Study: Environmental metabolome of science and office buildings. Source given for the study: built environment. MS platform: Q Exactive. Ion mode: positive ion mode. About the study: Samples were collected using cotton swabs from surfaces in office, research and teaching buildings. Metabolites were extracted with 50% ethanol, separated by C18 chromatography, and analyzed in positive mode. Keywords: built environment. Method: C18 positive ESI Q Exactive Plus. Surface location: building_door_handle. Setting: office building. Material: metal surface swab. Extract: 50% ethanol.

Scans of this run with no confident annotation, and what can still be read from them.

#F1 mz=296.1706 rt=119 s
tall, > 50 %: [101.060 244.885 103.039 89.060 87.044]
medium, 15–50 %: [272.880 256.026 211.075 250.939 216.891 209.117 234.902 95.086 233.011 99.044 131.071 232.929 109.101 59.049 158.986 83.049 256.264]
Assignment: Ion C12H26NO7+, likely [M+NH4]+ of C12H22O7; structure open. This scan alone may not settle the call.
Possible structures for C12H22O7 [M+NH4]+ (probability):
- 1,4,7,10,13,16-hexaoxacyclooctadecan-2-one, O=C1COCCOCCOCCOCCOCCO1: 35%
- none of these: 65%
Assigned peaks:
- m/z 59.049 C3H7O+
- m/z 83.049 C5H7O+
- m/z 87.044 C4H7O2+
- m/z 89.060 C4H9O2+
- m/z 95.086 C7H11+
- m/z 99.044 C5H7O2+
- m/z 101.060 C5H9O2+
- m/z 103.039 C4H7O3+
- m/z 109.101 C8H13+
- m/z 131.071 C6H11O3+

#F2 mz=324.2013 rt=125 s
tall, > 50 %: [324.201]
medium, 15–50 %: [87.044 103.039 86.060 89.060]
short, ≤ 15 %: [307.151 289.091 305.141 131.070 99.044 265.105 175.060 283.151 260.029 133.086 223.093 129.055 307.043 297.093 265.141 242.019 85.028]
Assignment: Best ion formula, uncertain: C14H30NO7+.
Assigned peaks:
- m/z 85.028 C4H5O2+
- m/z 86.060 C4H8NO+
- m/z 87.044 C4H7O2+
- m/z 89.060 C4H9O2+
- m/z 99.044 C5H7O2+
- m/z 103.039 C4H7O3+
- m/z 129.055 C6H9O3+
- m/z 131.070 C6H11O3+
- m/z 133.086 C6H13O3+
- m/z 175.060 C7H11O5+
- m/z 324.201 C14H30NO7+ (precursor)

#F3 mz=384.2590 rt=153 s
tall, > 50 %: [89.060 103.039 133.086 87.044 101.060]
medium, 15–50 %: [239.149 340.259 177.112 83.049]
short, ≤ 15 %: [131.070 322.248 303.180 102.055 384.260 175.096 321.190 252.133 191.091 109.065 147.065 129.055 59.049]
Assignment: Ion C17H38NO8+, likely [M+H]+ of C17H37NO8; structure open.
Assigned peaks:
- m/z 59.049 C3H7O+
- m/z 83.049 C5H7O+
- m/z 87.044 C4H7O2+
- m/z 89.060 C4H9O2+
- m/z 101.060 C5H9O2+
- m/z 102.055 C4H8NO2+
- m/z 103.039 C4H7O3+
- m/z 109.065 C7H9O+
- m/z 129.055 C6H9O3+
- m/z 131.070 C6H11O3+
- m/z 133.086 C6H13O3+
- m/z 147.065 C6H11O4+
- m/z 175.096 C8H15O4+
- m/z 177.112 C8H17O4+
- m/z 191.091 C8H15O5+
- m/z 239.149 C10H23O6+
- m/z 303.180 C15H27O6+
- m/z 321.190 C15H29O7+
- m/z 384.260 C17H38NO8+ (precursor)

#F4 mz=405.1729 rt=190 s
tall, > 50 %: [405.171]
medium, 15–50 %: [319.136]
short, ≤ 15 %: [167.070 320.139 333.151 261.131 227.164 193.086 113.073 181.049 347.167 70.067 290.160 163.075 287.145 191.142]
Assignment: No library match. No confident formula.

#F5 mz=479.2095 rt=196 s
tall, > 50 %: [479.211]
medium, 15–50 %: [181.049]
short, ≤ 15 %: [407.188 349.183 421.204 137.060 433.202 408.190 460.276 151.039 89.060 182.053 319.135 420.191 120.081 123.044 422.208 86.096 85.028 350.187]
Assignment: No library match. No confident formula. Small ions: 137.060 C8H9O2+, 89.060 C4H9O2+.

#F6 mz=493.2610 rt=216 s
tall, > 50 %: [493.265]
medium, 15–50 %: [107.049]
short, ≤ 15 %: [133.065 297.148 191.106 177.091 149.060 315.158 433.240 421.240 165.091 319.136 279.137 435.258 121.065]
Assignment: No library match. Formula candidates: C27H41O6S+, score 0.26. Small ions: 165.091 C10H13O2+, 107.049 C7H7O+.

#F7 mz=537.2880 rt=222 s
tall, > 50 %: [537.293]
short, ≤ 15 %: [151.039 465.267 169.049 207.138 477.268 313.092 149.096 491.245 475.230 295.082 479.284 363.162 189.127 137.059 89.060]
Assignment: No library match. Formula candidates: C29H45O7S+, score 0.68. The first would be C29H44O7S as [M+H]+. If C29H45O7S+: fragments: 491.245 C27H39O6S+, 479.284 C27H43O5S+, 477.268 C27H41O5S+, 465.267 C26H41O5S+, 363.162 C20H27O4S+, 295.082 C14H15O7+, 207.138 C13H19O2+, 189.127 C13H17O+, 169.049 C8H9O4+, 151.039 C8H7O3+, 149.096 C10H13O+, 137.059 C8H9O2+. Neutral losses: C2H4O2 to 477.268.

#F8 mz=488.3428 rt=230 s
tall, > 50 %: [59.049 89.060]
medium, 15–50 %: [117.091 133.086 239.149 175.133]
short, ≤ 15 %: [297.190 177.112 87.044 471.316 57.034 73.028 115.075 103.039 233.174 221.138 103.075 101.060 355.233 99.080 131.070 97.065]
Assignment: Ion C22H50NO10+, likely [M+NH4]+ of C22H46O10; structure open. Class: Organooxygen compounds. This scan alone may not settle the call.
Possible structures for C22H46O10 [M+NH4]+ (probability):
- CCCOCCOCCOCCOCCOCCOCCOCCOCCOCCOC: 25%
- COCCOCCOCCOCCOCCOCCOCCOCCOCCOC(C)C: 10%
- none of these: 65%
Assigned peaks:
- m/z 57.034 C3H5O+
- m/z 59.049 C3H7O+
- m/z 73.028 C3H5O2+
- m/z 87.044 C4H7O2+
- m/z 89.060 C4H9O2+
- m/z 103.039 C4H7O3+
- m/z 115.075 C6H11O2+
- m/z 117.091 C6H13O2+
- m/z 133.086 C6H13O3+
- m/z 175.133 C9H19O3+
- m/z 177.112 C8H17O4+
- m/z 233.174 C12H25O4+
- m/z 239.149 C10H23O6+
- m/z 297.190 C13H29O7+
- m/z 471.316 C22H47O10+

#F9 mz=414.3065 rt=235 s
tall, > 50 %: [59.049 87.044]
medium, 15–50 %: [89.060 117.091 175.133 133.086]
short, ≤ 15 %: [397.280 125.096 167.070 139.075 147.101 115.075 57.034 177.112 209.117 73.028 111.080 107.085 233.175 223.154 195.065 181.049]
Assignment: Ion C19H44NO8+, likely [M+NH4]+ of C19H40O8; structure open. This scan alone may not settle the call.
Assigned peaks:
- m/z 57.034 C3H5O+
- m/z 59.049 C3H7O+
- m/z 73.028 C3H5O2+
- m/z 87.044 C4H7O2+
- m/z 89.060 C4H9O2+
- m/z 107.085 C8H11+
- m/z 111.080 C7H11O+
- m/z 115.075 C6H11O2+
- m/z 117.091 C6H13O2+
- m/z 125.096 C8H13O+
- m/z 133.086 C6H13O3+
- m/z 139.075 C8H11O2+
- m/z 147.101 C7H15O3+
- m/z 167.070 C9H11O3+
- m/z 175.133 C9H19O3+
- m/z 177.112 C8H17O4+
- m/z 209.117 C12H17O3+
- m/z 223.154 C10H23O5+
- m/z 397.280 C19H41O8+

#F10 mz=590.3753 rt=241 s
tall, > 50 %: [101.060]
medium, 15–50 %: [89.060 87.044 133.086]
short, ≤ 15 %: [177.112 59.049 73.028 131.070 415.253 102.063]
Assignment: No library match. No confident formula. Small ions: 133.086 C6H13O3+, 101.060 C5H9O2+, 89.060 C4H9O2+, 87.044 C4H7O2+.

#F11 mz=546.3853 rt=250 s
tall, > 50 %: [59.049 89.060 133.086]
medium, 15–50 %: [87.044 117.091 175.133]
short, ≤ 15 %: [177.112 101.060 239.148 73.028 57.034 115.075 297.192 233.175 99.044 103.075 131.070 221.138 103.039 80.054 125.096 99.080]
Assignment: Best ion formula, uncertain: C25H56NO11+.
Possible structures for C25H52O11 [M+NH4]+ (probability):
- CCCCOCCOCCOCCOCCOCCOCCOCCOCCOCCOCCOC: 24%
- none of these: 76%
Assigned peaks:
- m/z 57.034 C3H5O+
- m/z 59.049 C3H7O+
- m/z 73.028 C3H5O2+
- m/z 87.044 C4H7O2+
- m/z 89.060 C4H9O2+
- m/z 99.044 C5H7O2+
- m/z 101.060 C5H9O2+
- m/z 103.039 C4H7O3+
- m/z 103.075 C5H11O2+
- m/z 115.075 C6H11O2+
- m/z 117.091 C6H13O2+
- m/z 125.096 C8H13O+
- m/z 131.070 C6H11O3+
- m/z 133.086 C6H13O3+
- m/z 175.133 C9H19O3+
- m/z 177.112 C8H17O4+
- m/z 221.138 C10H21O5+
- m/z 233.175 C12H25O4+
- m/z 239.148 C10H23O6+

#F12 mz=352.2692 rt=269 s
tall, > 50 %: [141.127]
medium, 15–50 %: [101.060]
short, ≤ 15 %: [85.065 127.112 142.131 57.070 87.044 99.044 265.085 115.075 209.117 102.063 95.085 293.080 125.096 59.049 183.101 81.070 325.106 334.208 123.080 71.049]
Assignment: Best ion formula, uncertain: C17H38NO6+.
Assigned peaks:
- m/z 57.070 C4H9+
- m/z 85.065 C5H9O+
- m/z 87.044 C4H7O2+
- m/z 99.044 C5H7O2+
- m/z 101.060 C5H9O2+
- m/z 127.112 C8H15O+
- m/z 141.127 C9H17O+

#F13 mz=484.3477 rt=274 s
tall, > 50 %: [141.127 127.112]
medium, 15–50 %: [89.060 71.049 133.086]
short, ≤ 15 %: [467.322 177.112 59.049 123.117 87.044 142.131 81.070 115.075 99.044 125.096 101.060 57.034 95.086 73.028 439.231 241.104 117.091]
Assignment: Best ion formula, uncertain: C23H50NO9+.
Assigned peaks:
- m/z 59.049 C3H7O+
- m/z 71.049 C4H7O+
- m/z 81.070 C6H9+
- m/z 87.044 C4H7O2+
- m/z 89.060 C4H9O2+
- m/z 99.044 C5H7O2+
- m/z 115.075 C6H11O2+
- m/z 123.117 C9H15+
- m/z 127.112 C8H15O+
- m/z 133.086 C6H13O3+
- m/z 141.127 C9H17O+
- m/z 177.112 C8H17O4+
- m/z 467.322 C23H47O9+

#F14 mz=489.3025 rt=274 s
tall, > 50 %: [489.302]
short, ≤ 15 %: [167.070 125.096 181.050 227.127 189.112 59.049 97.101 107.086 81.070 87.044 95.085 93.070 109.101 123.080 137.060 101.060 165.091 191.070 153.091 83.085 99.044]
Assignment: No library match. Formula candidates: C29H45O4S+, score 0.34. Small ions: 167.070 C9H11O3+, 165.091 C10H13O2+, 153.091 C9H13O2+, 137.060 C8H9O2+, 125.096 C8H13O+, 123.080 C8H11O+, 109.101 C8H13+, 107.086 C8H11+, 101.060 C5H9O2+, 99.044 C5H7O2+, 97.101 C7H13+, 95.085 C7H11+, 93.070 C7H9+, 87.044 C4H7O2+, 83.085 C6H11+, 81.070 C6H9+, 59.049 C3H7O+.

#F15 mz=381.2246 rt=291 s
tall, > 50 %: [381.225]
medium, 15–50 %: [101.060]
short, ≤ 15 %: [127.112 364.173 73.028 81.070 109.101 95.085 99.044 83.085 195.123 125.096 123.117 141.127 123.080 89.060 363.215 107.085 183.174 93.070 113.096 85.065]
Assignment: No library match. Formula candidates: C19H34NaO6+, score 0.38. Neutral losses: H2O to 363.215. Small ions: 141.127 C9H17O+, 127.112 C8H15O+, 125.096 C8H13O+, 123.117 C9H15+, 123.080 C8H11O+, 113.096 C7H13O+, 109.101 C8H13+, 107.085 C8H11+, 101.060 C5H9O2+, 99.044 C5H7O2+, 95.085 C7H11+, 93.070 C7H9+, 89.060 C4H9O2+, 85.065 C5H9O+, 83.085 C6H11+, 81.070 C6H9+, 73.028 C3H5O2+.
